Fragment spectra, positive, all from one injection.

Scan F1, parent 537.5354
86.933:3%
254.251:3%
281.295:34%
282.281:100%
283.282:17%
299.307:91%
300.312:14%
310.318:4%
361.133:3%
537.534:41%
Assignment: Ion formula C34H69N2O2+; adduct and structure open. This scan alone may not settle the call. RT 447 s.

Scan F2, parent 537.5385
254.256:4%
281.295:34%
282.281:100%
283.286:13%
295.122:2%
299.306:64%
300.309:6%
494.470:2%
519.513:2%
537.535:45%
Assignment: Ion formula C34H69N2O2+; adduct and structure open. This scan alone may not settle the call. RT 448 s.

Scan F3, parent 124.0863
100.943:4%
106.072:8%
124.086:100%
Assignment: Ion formula C6H10N3+; adduct and structure open. This scan alone may not settle the call. RT 377 s.

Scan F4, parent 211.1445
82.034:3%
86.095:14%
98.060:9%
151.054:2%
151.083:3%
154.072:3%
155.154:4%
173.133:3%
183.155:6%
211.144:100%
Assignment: Ion C11H19N2O2+, likely [M+H]+ of C11H18N2O2; structure open. RT 392 s.

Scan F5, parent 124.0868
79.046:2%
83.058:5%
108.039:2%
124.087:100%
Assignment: Ion formula probably C6H10N3+. RT 484 s.

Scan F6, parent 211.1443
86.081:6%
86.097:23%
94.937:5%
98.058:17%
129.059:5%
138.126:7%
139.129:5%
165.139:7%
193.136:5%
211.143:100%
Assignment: Ion formula C11H19N2O2+; adduct and structure open. RT 378 s.

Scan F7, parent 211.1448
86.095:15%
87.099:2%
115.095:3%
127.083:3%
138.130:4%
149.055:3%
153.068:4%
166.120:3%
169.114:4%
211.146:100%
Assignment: Ranked ion formulas (unconfirmed): C11H19N2O2+, score 0.73. Top candidate: [M+H]+ of C11H18N2O2. Low-mass fragments fit 86.095 C5H12N+. RT 374 s.

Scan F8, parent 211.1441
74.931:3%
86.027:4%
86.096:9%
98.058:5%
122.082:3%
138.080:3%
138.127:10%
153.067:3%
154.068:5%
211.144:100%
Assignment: Tentatively Cyclo(proline-leucine), CC(C)CC1NC(=O)C2CCCN2C1=O or a related isomer (C11H18N2O2, [M+H]+). RT 355 s.

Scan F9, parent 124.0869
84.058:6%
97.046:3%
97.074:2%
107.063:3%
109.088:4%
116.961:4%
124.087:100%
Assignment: Ion C6H10N3+, likely [M+H]+ of C6H9N3; structure open. RT 478 s.

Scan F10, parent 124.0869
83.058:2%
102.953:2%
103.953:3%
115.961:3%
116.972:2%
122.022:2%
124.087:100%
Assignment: Ion formula C6H10N3+; adduct and structure open. This scan alone may not settle the call. RT 480 s.

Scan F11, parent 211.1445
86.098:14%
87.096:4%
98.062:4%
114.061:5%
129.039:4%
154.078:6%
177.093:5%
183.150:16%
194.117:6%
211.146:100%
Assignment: Precursor loses NH3 to 194.117, CO to 183.150. RT 385 s.

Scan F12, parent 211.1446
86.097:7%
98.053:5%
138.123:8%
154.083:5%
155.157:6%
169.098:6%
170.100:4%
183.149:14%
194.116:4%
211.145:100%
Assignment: Ion C11H19N2O2+, likely [M+H]+ of C11H18N2O2; structure open. RT 368 s.

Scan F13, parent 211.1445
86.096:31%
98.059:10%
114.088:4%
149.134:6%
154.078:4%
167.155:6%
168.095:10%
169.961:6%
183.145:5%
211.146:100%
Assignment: Precursor loses CO2 to 167.155. Low-mass fragments fit 167.155 C10H19N2+, 86.096 C5H12N+. RT 386 s.

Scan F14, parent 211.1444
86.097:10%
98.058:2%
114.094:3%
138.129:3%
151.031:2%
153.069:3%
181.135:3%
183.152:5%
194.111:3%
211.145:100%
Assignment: Low-mass fragments fit 86.097 C5H12N+. RT 365 s.

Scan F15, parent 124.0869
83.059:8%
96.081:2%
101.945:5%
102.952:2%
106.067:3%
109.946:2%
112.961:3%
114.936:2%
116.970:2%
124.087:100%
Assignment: Ion formula probably C6H10N3+. RT 477 s.

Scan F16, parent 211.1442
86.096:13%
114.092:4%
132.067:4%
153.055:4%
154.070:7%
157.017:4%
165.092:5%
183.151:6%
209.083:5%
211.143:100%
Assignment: Tentatively Cyclo(proline-leucine), CC(C)CC1NC(=O)C2CCCN2C1=O or a related isomer (C11H18N2O2, [M+H]+). RT 347 s.

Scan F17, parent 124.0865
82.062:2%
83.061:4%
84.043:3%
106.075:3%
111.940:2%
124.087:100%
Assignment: Ion formula C6H10N3+; adduct and structure open. RT 481 s.

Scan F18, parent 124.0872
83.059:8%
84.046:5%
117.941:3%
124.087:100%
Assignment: Ion formula C6H10N3+; adduct and structure open. This scan alone may not settle the call. RT 472 s.

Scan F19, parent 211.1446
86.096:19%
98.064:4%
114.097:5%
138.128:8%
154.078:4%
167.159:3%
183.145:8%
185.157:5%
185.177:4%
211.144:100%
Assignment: Ion formula probably C11H19N2O2+. RT 361 s.

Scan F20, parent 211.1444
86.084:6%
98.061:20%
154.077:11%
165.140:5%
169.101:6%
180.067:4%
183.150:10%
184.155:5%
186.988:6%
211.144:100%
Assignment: Ion C11H19N2O2+, likely [M+H]+ of C11H18N2O2; structure open. RT 391 s.

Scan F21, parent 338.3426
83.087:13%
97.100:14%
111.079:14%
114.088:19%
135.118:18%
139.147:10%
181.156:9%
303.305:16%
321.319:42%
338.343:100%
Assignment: Ion formula C22H44NO+; adduct and structure open. RT 465 s.

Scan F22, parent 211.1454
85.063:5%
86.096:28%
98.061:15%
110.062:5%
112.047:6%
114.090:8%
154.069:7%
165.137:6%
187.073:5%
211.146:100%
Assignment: Low-mass fragments fit 98.061 C5H8NO+, 86.096 C5H12N+. RT 390 s.

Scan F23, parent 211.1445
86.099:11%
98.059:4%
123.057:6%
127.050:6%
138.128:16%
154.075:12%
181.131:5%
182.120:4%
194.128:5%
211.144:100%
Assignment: Tentatively Cyclo(proline-leucine), CC(C)CC1NC(=O)C2CCCN2C1=O or a related isomer (C11H18N2O2, [M+H]+). RT 388 s.

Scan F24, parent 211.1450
82.066:3% (C5H8N+)
86.096:36% (C5H12N+)
87.104:3%
114.093:7%
125.072:3%
155.135:3%
172.109:3%
181.088:3%
183.150:6%
211.144:100% (C11H19N2O2+ (precursor))
Assignment: Ion C11H19N2O2+, likely [M+H]+ of C11H18N2O2; structure open. Confidence 0.80. RT 390 s.
Possible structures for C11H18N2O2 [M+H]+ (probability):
Cyclo(proline-leucine), CC(C)CC1NC(=O)C2CCCN2C1=O 30%
CCCCC1NC(=O)C2CCCN2C1=O 6%
none of these 64%

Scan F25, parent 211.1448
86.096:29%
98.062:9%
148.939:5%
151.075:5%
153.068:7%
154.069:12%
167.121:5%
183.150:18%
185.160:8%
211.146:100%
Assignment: Precursor loses CO to 183.150. Low-mass fragments fit 86.096 C5H12N+. RT 354 s.

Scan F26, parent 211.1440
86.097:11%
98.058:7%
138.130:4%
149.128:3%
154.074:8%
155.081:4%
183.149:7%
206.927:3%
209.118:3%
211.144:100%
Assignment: Tentatively Cyclo(proline-leucine), CC(C)CC1NC(=O)C2CCCN2C1=O or a related isomer (C11H18N2O2, [M+H]+). RT 347 s.

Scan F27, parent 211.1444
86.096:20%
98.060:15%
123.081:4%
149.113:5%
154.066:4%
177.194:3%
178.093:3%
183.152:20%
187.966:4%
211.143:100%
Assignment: Ion formula C11H19N2O2+; adduct and structure open. RT 359 s.

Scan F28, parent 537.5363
254.247:2%
281.296:35% (C18H37N2+)
282.279:100% (C18H36NO+)
283.284:22%
299.307:47% (C18H39N2O+)
300.305:10%
310.309:2%
389.713:2%
519.534:2%
537.535:43% (C34H69N2O2+ (precursor))
Assignment: Tentatively N-[2-(hexadecanoylamino)ethyl]hexadecanamide, CCCCCCCCCCCCCCCC(=O)NCCNC(=O)CCCCCCCCCCCCCCC or a related isomer (C34H68N2O2, [M+H]+). Confidence 0.67. RT 448 s.
Possible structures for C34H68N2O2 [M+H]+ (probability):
N-[2-(hexadecanoylamino)ethyl]hexadecanamide, CCCCCCCCCCCCCCCC(=O)NCCNC(=O)CCCCCCCCCCCCCCC 67%
none of these 33%

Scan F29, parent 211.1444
86.097:27% (C5H12N+)
87.094:4%
100.068:1%
126.055:4% (C6H8NO2+ (loss of C5H11N))
142.978:4%
154.063:3%
154.084:5%
188.065:4%
211.145:100% (C11H19N2O2+ (precursor))
Assignment: Ion C11H19N2O2+, likely [M+H]+ of C11H18N2O2; structure open. Confidence 0.89. RT 423 s.

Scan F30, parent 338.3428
83.086:17% (C6H11+)
97.102:14% (C7H13+)
109.103:10%
114.090:9% (C6H12NO+)
135.117:17% (C10H15+)
198.185:10% (C12H24NO+)
240.231:8% (C15H30NO+ (loss of C7H14))
303.304:21% (C22H39+ (loss of H2O + NH3))
321.316:33% (C22H41O+ (loss of NH3))
338.343:100% (C22H44NO+ (precursor))
Assignment: Tentatively the lipid FA 22:1 amide (C22H43NO, [M+H]+). Confidence 0.59. RT 466 s.

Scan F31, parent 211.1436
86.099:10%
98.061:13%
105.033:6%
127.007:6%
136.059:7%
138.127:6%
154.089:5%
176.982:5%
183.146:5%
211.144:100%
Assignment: Tentatively Cyclo(proline-leucine), CC(C)CC1NC(=O)C2CCCN2C1=O or a related isomer (C11H18N2O2, [M+H]+). RT 346 s.

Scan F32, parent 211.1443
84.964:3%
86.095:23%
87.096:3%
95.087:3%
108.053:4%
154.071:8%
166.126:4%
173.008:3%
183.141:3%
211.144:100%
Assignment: Ion formula probably C11H19N2O2+. RT 358 s.

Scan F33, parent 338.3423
81.070:11% (C6H9+)
83.086:15% (C6H11+)
95.086:11% (C7H11+)
97.102:18% (C7H13+)
100.076:10% (C5H10NO+)
109.102:9% (C8H13+)
114.092:11%
303.303:17% (C22H39+ (loss of H2O + NH3))
321.314:24% (C22H41O+ (loss of NH3))
338.344:100% (C22H44NO+ (precursor))
Assignment: Ion C22H44NO+, likely [M+H]+ of C22H43NO; structure open. Confidence 0.96. RT 465 s.

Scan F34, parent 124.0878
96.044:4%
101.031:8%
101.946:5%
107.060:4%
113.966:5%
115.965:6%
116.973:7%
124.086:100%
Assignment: Ion formula probably C6H10N3+. This scan alone may not settle the call. RT 412 s.

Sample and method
MS platform: maXis
This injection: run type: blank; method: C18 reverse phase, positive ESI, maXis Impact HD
Dataset: HMP cultures full set
